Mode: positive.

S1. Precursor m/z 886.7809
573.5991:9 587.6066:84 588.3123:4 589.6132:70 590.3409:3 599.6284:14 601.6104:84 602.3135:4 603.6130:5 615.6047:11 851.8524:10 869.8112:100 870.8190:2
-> Tentative composition C56H104NO6+. RT = 69.4 min

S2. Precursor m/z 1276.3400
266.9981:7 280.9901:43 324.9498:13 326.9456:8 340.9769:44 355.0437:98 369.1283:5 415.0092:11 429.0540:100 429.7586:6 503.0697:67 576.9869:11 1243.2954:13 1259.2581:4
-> Reads as siloxane background ion. This scan alone may not settle the call. RT = 69.4 min

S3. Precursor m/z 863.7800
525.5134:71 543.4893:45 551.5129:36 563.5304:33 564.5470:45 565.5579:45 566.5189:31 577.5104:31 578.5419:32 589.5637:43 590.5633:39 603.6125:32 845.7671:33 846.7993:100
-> Tentative composition C53H103N2O6+. Another ion of the same compound would help confirm this. RT = 69.5 min

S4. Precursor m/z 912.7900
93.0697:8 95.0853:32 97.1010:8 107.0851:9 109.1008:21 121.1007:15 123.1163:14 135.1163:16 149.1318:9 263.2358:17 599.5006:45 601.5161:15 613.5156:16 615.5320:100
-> Tentative composition C58H104NO6+. RT = 69.6 min

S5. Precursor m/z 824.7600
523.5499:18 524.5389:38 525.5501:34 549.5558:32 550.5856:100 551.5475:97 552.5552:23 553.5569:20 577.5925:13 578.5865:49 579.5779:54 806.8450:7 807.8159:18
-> Tentative composition C51H100NO6+. The selected precursor is its M+2 isotope peak. RT = 69.6 min

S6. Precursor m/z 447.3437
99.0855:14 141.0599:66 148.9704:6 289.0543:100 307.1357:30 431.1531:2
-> Tentative composition C28H47O4+. This scan alone may not settle the call. Much of the strong signal is not assigned to this ion. RT = 69.7 min

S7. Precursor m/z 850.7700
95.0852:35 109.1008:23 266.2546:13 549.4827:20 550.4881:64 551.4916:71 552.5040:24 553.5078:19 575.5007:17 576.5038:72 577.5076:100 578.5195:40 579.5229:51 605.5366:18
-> Tentative composition C53H102NO6+. The selected precursor is its M+2 isotope peak. RT = 69.8 min

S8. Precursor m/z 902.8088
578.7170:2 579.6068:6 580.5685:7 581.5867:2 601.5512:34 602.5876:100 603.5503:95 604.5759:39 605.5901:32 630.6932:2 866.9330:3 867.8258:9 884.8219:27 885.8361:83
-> Tentative composition C57H108NO6+. This scan alone may not settle the call. RT = 69.8 min

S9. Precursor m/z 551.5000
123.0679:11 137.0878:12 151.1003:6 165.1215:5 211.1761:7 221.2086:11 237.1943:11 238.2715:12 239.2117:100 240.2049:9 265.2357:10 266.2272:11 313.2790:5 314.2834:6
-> The ion is C35H67O4+. This scan alone may not settle the call. RT = 69.9 min

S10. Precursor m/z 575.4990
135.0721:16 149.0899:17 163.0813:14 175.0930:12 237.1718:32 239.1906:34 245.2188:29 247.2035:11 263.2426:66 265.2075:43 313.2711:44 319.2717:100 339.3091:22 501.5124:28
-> The ion is C37H67O4+. This scan alone may not settle the call. Much of the strong signal is not assigned to this ion. RT = 69.9 min

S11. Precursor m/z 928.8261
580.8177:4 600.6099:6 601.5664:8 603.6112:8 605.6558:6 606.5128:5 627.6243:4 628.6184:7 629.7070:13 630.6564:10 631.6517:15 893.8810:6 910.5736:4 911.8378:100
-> Tentative composition C59H110NO6+. RT = 69.9 min

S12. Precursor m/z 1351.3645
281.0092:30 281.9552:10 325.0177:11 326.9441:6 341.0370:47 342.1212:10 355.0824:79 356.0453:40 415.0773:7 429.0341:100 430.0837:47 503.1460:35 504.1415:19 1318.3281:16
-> Reads as siloxane background ion. This scan alone may not settle the call. RT = 70.0 min

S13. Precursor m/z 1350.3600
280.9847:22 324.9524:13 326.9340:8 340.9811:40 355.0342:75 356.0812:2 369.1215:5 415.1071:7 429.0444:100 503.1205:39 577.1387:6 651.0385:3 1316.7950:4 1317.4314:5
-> Reads as siloxane background ion. This scan alone may not settle the call. RT = 70.0 min

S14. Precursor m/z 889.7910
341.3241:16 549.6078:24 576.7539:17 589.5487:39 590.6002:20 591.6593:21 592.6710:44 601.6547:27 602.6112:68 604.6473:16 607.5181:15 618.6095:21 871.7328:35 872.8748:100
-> The ion is C55H105N2O6+. Another ion of the same compound would help confirm this. RT = 70.0 min

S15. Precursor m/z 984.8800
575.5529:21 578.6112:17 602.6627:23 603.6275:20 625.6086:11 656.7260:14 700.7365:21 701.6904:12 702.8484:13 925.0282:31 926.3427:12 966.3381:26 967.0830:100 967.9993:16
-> Tentative composition C63H116NO6+. The selected precursor is its M+2 isotope peak. RT = 70.0 min

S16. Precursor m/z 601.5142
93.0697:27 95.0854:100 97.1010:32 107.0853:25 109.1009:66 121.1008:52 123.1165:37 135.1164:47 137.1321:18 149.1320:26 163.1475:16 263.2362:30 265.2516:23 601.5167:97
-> C39H69O4+; most likely C39H70O5 as [M+H-H2O]+. No structure assigned. RT = 70.0 min.
Peak formulas, by exact mass: m/z 93.0697 C7H9+; m/z 95.0854 C7H11+; m/z 97.1010 C7H13+; m/z 107.0853 C8H11+; m/z 109.1009 C8H13+; m/z 121.1008 C9H13+; m/z 123.1165 C9H15+; m/z 135.1164 C10H15+; m/z 137.1321 C10H17+; m/z 149.1320 C11H17+; m/z 163.1475 C12H19+; m/z 263.2362 C18H31O+; m/z 265.2516 C18H33O+; m/z 601.5167 C39H69O4+ precursor

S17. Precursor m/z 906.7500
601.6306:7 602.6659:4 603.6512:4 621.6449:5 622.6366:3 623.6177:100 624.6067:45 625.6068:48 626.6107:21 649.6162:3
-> Tentative composition C58H100NO6+. This scan alone may not settle the call. RT = 70.1 min.
Peak formulas, by exact mass: m/z 624.6067 C43H78NO+

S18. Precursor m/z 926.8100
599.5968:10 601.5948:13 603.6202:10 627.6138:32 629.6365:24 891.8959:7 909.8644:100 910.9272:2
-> Tentative composition C59H108NO6+. This scan alone may not settle the call. Much of the strong signal is not assigned to this ion. RT = 70.1 min

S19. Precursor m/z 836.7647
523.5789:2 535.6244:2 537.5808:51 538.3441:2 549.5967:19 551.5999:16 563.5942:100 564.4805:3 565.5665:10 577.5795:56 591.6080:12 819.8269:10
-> The ion is C52H102NO6+. Class: Glycerolipids. This scan alone may not settle the call. RT = 70.1 min.
Peak formulas, by exact mass: m/z 549.5967 C38H77O+; m/z 591.6080 C40H79O2+

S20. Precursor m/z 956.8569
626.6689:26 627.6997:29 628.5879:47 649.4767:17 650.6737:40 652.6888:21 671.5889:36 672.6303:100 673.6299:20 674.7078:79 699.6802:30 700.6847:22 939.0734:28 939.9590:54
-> Tentative composition C61H114NO6+. RT = 70.2 min

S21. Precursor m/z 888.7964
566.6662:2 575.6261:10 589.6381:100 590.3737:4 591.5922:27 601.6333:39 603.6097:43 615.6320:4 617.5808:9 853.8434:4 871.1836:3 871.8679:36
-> The ion is C56H106NO6+. This scan alone may not settle the call. RT = 70.2 min

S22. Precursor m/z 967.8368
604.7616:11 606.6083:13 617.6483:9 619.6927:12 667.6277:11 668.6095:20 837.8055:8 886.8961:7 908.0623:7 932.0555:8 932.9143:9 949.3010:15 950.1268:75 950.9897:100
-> Tentative composition C61H111N2O6+. Another ion of the same compound would help confirm this. RT = 70.2 min

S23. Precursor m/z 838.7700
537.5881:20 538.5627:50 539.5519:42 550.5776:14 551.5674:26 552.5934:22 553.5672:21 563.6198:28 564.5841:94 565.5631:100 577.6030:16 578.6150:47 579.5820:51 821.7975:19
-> Tentative composition C52H102NO6+. The selected precursor is its M+2 isotope peak. RT = 70.2 min

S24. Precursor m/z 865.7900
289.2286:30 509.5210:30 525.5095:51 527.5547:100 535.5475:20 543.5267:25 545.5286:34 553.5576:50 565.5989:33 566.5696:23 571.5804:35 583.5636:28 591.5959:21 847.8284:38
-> Tentative composition C53H105N2O6+. Another ion of the same compound would help confirm this. RT = 70.2 min

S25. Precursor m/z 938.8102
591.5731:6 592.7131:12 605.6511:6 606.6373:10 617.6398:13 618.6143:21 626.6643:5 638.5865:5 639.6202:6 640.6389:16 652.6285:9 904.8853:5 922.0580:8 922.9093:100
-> Tentative composition C60H108NO6+. Much of the strong signal is not assigned to this ion. RT = 70.2 min

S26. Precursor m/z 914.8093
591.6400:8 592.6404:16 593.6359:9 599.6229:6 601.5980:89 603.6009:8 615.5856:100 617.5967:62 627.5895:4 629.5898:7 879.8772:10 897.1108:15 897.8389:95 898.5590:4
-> Tentative composition C58H108NO6+. This scan alone may not settle the call. RT = 70.3 min

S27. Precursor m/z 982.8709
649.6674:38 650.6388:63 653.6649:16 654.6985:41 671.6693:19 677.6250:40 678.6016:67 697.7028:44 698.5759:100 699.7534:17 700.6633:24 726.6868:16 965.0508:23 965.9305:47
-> Tentative composition C63H116NO6+. RT = 70.3 min

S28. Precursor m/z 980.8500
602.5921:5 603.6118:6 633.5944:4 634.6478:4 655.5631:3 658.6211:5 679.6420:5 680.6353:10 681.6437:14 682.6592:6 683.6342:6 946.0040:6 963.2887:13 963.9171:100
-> Tentative composition C63H112NO6+. The selected precursor is its M+2 isotope peak. RT = 70.3 min

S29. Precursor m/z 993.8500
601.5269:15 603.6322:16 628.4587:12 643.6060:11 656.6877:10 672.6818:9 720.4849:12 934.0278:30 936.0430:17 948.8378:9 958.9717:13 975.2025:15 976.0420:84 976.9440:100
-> Tentative composition C63H113N2O6+. Another ion of the same compound would help confirm this. RT = 70.3 min

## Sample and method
Source: Mus musculus
MS platform: LTQ Orbitrap Velos
Method: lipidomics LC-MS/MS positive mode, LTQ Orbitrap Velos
Time: 4 days
Material: lung
Study: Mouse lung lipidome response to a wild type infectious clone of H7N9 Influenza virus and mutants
